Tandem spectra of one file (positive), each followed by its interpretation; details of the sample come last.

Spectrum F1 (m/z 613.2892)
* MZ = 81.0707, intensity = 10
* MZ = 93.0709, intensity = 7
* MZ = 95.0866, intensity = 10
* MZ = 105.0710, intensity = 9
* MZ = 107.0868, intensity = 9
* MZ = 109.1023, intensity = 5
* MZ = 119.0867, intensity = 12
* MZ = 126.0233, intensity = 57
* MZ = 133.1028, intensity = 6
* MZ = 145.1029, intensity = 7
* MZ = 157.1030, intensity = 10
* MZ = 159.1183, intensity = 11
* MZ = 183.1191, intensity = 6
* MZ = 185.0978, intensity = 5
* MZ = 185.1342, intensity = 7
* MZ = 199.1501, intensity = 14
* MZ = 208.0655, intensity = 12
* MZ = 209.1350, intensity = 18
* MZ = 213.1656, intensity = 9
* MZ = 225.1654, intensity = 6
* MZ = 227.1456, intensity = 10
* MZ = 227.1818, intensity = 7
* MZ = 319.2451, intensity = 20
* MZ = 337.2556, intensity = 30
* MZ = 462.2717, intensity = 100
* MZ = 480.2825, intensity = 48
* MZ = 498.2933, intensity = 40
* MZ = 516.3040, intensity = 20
Tentatively 3-Sulfocholyltaurine, CC(CCC(=O)NCCS(=O)(=O)O)C1CCC2C3C(O)CC4CC(OS(=O)(=O)O)CCC4(C)C3CC(O)C12C or a related isomer (C26H45NO10S2, [M+NH4]+). Likely class: Steroids and steroid derivatives. tR 358 s.
Candidates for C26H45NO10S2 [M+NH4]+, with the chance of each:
0.26 3-Sulfocholyltaurine, CC(CCC(=O)NCCS(=O)(=O)O)C1CCC2C3C(O)CC4CC(OS(=O)(=O)O)CCC4(C)C3CC(O)C12C
0.16 CC(CCC(=O)NCCS(=O)(=O)O)C1CCC2C3C(OS(=O)(=O)O)CC4CC(O)CCC4(C)C3CC(O)C12C
0.58 something else
Fragment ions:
516.3040 C26H46NO7S+
498.2933 C23H48NO6S2+
208.0655 C7H14NO4S+
185.0978 C13H13O+
159.1183 C12H15+
157.1030 C12H13+
145.1029 C11H13+
133.1028 C10H13+
126.0233 C2H8NO3S+
119.0867 C9H11+
109.1023 C8H13+
107.0868 C8H11+
105.0710 C8H9+
95.0866 C7H11+
93.0709 C7H9+
81.0707 C6H9+

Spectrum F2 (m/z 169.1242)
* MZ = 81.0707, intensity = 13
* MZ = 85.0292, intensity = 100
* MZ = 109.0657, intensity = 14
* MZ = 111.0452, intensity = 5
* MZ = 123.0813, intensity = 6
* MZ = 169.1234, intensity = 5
Ion formula probably C10H17O2+. tR 359 s.
Fragment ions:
169.1234 precursor
123.0813 C8H11O+
111.0452 C6H7O2+
109.0657 C7H9O+
85.0292 C4H5O2+
81.0707 C6H9+

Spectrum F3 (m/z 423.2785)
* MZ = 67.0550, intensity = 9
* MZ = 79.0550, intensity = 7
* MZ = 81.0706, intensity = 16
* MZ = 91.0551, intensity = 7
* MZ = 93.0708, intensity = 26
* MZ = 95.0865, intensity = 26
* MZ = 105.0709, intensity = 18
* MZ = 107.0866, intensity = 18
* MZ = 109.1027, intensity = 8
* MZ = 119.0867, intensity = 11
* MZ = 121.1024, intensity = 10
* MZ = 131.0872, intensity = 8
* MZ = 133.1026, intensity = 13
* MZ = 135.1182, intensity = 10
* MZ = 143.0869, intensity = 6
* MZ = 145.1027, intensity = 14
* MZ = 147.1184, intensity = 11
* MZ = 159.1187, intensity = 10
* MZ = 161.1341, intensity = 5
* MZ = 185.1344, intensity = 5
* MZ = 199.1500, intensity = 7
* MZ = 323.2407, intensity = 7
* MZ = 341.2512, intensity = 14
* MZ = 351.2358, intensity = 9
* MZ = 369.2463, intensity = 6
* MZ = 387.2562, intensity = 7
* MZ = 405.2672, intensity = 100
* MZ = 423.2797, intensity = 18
Ion formula probably C24H39O6+. This ion alone may not settle the call. tR 360 s.
Fragment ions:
423.2797 precursor
405.2672 C24H37O5+
387.2562 C24H35O4+
369.2463 C24H33O3+
351.2358 C24H31O2+
341.2512 C23H33O2+
199.1500 C15H19+
185.1344 C14H17+
161.1341 C12H17+
159.1187 C12H15+
147.1184 C11H15+
145.1027 C11H13+
143.0869 C11H11+
135.1182 C10H15+
133.1026 C10H13+
131.0872 C10H11+
121.1024 C9H13+
119.0867 C9H11+
109.1027 C8H13+
107.0866 C8H11+
105.0709 C8H9+
95.0865 C7H11+
93.0708 C7H9+
91.0551 C7H7+
81.0706 C6H9+
79.0550 C6H7+
67.0550 C5H7+

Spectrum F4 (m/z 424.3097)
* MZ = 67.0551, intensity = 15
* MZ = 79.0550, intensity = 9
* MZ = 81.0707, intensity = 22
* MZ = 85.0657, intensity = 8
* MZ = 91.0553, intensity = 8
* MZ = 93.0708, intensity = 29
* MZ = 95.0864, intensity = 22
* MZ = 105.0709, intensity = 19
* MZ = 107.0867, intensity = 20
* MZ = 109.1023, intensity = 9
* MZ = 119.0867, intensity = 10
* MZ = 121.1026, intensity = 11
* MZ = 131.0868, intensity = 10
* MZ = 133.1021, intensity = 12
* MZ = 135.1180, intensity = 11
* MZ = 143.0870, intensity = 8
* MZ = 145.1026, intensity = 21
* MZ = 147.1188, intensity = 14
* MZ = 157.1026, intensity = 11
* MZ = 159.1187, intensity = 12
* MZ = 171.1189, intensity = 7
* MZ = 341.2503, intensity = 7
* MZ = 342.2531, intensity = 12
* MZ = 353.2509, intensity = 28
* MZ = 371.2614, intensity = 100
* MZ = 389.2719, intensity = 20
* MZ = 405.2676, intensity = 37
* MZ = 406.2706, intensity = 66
C24H42NO5+; most likely C24H38O5 as [M+NH4]+. No structure assigned. Likely class: Steroids and steroid derivatives. This scan alone may not settle the call. tR 360 s.
Candidates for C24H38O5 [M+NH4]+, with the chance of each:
0.14 3-Dehydrocholic acid, CC(CCC(=O)O)C1CCC2C3C(O)CC4CC(=O)CCC4(C)C3CC(O)C12C
0.08 2beta,3beta-Dihydroxy-6-oxo-5alpha-cholan-24-oic Acid, CC(CCC(=O)O)C1CCC2C3CC(=O)C4CC(O)C(O)CC4(C)C3CCC12C
0.06 CC(CCC(=O)O)C1CCC2C3C(O)C(=O)C4CC(O)CCC4(C)C3CCC12C
0.05 CC(CCC(=O)O)C1CCC2C3OC(=O)CC4CC(O)CCC4(C)C3CCC12C
0.04 6beta,12alpha-Dihydroxy-3-oxo-5beta-cholan-24-oic Acid, CC(CCC(=O)O)C1CCC2C3CC(O)C4CC(=O)CCC4(C)C3CC(O)C12C
0.63 something else
Fragment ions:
389.2719 C24H37O4+
371.2614 C24H35O3+
353.2509 C24H33O2+
341.2503 C23H33O2+
171.1189 C13H15+
159.1187 C12H15+
157.1026 C12H13+
147.1188 C11H15+
145.1026 C11H13+
143.0870 C11H11+
135.1180 C10H15+
133.1021 C10H13+
131.0868 C10H11+
121.1026 C9H13+
119.0867 C9H11+
109.1023 C8H13+
107.0867 C8H11+
105.0709 C8H9+
95.0864 C7H11+
93.0708 C7H9+
91.0553 C7H7+
85.0657 C5H9O+
81.0707 C6H9+
79.0550 C6H7+
67.0551 C5H7+

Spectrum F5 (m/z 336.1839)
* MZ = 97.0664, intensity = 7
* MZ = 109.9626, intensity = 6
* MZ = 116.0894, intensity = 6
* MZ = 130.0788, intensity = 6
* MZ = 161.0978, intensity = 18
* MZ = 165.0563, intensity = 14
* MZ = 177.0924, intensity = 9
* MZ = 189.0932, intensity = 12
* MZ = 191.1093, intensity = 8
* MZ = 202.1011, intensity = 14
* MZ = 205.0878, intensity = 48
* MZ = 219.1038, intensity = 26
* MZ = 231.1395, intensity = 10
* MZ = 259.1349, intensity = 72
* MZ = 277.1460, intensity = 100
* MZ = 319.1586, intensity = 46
Formula candidates: C18H26NO5+ (93% of fragment height); C15H30NO5S+ (93% of fragment height). Top candidate: [M+NH4]+ of C18H22O5. Assuming C18H26NO5+: fragments: 319.1586 C18H23O5+, 277.1460 C16H21O4+, 259.1349 C16H19O3+, 231.1395 C15H19O2+, 219.1038 C13H15O3+, 205.0878 C12H13O3+, 191.1093 C12H15O2+, 189.0932 C12H13O2+, 177.0924 C11H13O2+, 165.0563 C9H9O3+, 161.0978 C11H13O+, 97.0664 C6H9O+. Neutral losses: NH3 to 319.1586. tR 361 s.

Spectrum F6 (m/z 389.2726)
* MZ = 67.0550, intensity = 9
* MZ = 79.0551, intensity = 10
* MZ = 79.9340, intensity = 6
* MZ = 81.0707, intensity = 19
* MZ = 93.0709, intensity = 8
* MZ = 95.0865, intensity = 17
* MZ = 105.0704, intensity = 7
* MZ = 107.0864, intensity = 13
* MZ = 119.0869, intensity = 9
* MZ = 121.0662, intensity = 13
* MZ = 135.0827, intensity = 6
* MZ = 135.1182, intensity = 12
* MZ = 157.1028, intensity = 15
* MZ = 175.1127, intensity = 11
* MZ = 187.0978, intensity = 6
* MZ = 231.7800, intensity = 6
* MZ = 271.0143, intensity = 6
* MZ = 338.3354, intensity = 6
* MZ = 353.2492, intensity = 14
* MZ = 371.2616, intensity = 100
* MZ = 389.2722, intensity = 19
C24H37O4+; most likely C24H36O4 as [M+H]+. No structure assigned. Likely class: Steroids and steroid derivatives. tR 363 s.
Candidates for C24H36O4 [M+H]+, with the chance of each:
0.13 3,12-Diketocholanic acid, CC(CCC(=O)O)C1CCC2C3CCC4CC(=O)CCC4(C)C3CC(=O)C12C
0.04 3,11-Dioxo-5beta-cholan-24-oic Acid, CC(CCC(=O)O)C1CCC2C3CCC4CC(=O)CCC4(C)C3C(=O)CC12C
0.83 something else
Fragment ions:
389.2722 precursor
371.2616 C24H35O3+
353.2492 C24H33O2+
187.0978 C9H15O4+
175.1127 C12H15O+
157.1028 C12H13+
135.1182 C10H15+
135.0827 C9H11O+
121.0662 C8H9O+
119.0869 C9H11+
107.0864 C8H11+
105.0704 C8H9+
95.0865 C7H11+
93.0709 C7H9+
81.0707 C6H9+
79.0551 C6H7+
67.0550 C5H7+

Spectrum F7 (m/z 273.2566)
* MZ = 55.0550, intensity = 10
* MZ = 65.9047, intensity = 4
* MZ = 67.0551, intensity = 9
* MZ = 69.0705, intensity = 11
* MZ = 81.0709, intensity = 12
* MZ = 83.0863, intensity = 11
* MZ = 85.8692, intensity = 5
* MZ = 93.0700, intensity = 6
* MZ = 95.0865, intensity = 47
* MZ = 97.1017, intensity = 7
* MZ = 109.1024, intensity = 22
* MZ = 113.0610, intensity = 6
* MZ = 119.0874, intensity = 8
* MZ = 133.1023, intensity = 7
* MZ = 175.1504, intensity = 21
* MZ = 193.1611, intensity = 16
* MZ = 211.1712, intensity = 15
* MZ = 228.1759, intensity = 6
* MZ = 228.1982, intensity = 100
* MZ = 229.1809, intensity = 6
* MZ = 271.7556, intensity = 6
Ion formula probably C15H33N2O2+. This scan alone may not settle the call. tR 363 s.
Fragment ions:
228.1982 C13H26NO2+
133.1023 C10H13+
119.0874 C9H11+
113.0610 C6H9O2+
109.1024 C8H13+
97.1017 C7H13+
95.0865 C7H11+
93.0700 C7H9+
83.0863 C6H11+
81.0709 C6H9+
69.0705 C5H9+
67.0551 C5H7+
55.0550 C4H7+

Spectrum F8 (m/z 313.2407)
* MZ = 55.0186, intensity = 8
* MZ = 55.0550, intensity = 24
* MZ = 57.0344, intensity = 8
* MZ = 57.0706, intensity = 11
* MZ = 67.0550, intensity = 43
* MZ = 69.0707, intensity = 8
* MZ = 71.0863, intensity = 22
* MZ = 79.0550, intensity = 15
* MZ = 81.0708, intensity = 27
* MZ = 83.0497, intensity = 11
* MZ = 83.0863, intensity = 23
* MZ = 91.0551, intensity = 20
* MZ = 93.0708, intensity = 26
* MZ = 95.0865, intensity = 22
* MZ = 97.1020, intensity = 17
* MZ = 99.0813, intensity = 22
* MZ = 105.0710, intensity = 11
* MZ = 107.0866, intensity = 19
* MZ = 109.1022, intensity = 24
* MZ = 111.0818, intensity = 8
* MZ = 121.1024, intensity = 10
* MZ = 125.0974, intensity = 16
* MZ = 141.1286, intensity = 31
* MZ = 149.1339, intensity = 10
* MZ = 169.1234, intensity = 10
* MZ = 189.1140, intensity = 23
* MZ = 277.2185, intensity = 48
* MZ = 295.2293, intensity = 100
Composition C18H33O4+; not identified further. This scan alone may not settle the call. tR 364 s.
Fragment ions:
295.2293 C18H31O3+
277.2185 C18H29O2+
189.1140 C9H17O4+
169.1234 C10H17O2+
149.1339 C11H17+
141.1286 C9H17O+
125.0974 C8H13O+
121.1024 C9H13+
111.0818 C7H11O+
109.1022 C8H13+
107.0866 C8H11+
105.0710 C8H9+
99.0813 C6H11O+
97.1020 C7H13+
95.0865 C7H11+
93.0708 C7H9+
91.0551 C7H7+
83.0863 C6H11+
83.0497 C5H7O+
81.0708 C6H9+
79.0550 C6H7+
71.0863 C5H11+
69.0707 C5H9+
67.0550 C5H7+
57.0706 C4H9+
57.0344 C3H5O+
55.0550 C4H7+
55.0186 C3H3O+

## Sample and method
Sample origin: Mus musculus
Acquired on: Q Exactive
Data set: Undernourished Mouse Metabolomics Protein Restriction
